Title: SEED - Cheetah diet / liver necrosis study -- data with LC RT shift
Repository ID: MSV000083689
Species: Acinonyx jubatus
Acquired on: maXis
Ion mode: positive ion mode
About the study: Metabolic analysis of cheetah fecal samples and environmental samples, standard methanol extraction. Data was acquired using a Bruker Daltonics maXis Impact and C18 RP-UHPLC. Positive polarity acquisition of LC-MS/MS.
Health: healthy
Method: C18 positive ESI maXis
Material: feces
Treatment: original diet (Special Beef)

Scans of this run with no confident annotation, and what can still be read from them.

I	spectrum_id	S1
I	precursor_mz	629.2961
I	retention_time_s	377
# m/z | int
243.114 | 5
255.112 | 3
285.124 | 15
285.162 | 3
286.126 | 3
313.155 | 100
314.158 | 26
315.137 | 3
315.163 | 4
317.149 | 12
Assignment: Tentative composition C35H41N4O7+. (p = 0.69).
Peaks: 243.114 C14H15N2O2+ | 285.124 C16H17N2O3+ | 313.155 C18H21N2O3+ | 317.149 C17H21N2O4+

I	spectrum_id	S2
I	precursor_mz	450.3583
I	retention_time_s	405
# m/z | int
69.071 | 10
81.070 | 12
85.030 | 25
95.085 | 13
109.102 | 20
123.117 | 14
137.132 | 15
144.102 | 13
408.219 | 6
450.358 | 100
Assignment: The ion is C27H48NO4+. Likely class: Prenol lipids. (p = 1.00).
Peaks: 69.071 C5H9+ | 81.070 C6H9+ | 95.085 C7H11+ | 109.102 C8H13+ | 123.117 C9H15+ | 137.132 C10H17+ | 144.102 C7H14NO2+ | 450.358 precursor

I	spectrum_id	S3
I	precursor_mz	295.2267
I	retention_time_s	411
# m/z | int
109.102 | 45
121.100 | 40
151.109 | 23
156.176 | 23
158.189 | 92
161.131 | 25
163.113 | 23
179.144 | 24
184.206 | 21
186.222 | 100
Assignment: Tentative composition C18H31O3+. A better scan would help confirm this. Much of the strong signal is not assigned to this ion.

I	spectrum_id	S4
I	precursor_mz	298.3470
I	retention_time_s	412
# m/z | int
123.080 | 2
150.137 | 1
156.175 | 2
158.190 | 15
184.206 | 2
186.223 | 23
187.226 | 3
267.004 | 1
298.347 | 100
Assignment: The ion is C20H44N+. A better scan would help confirm this.

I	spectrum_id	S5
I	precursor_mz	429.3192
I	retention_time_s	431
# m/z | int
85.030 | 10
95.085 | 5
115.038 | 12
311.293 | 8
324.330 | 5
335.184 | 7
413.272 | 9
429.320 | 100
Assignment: Tentative composition C22H46NaO6+. A better scan would help confirm this.

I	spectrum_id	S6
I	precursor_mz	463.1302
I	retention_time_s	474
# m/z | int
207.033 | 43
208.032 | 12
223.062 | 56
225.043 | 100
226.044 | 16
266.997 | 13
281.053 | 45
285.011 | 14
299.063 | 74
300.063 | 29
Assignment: No confident match or formula.

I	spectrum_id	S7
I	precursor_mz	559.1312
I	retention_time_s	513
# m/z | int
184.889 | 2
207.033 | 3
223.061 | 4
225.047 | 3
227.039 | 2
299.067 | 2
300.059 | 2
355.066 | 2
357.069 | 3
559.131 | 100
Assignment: Ion C25H27N4O7S2+, likely [M+H]+ of C25H26N4O7S2; structure open. A better scan would help confirm this. (p = 0.74).
Possible structures for C25H26N4O7S2 [M+H]+ (probability): 26% COc1cccc(C=NNC(=O)C2CN(S(=O)(=O)c3ccccc3)CCN2S(=O)(=O)c2ccccc2)c1O | 7% COc1cc(C=NNC(=O)C2CN(S(=O)(=O)c3ccccc3)CCN2S(=O)(=O)c2ccccc2)ccc1O | 67% not listed
Peaks: 227.039 C11H7N4S+ | 300.059 C18H10N3S+ | 559.131 precursor

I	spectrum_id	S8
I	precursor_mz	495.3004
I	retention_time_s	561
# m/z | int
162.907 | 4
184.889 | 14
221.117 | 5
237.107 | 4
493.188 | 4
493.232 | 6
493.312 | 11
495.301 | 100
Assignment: Tentative composition C33H39N2O2+. A better scan would help confirm this.
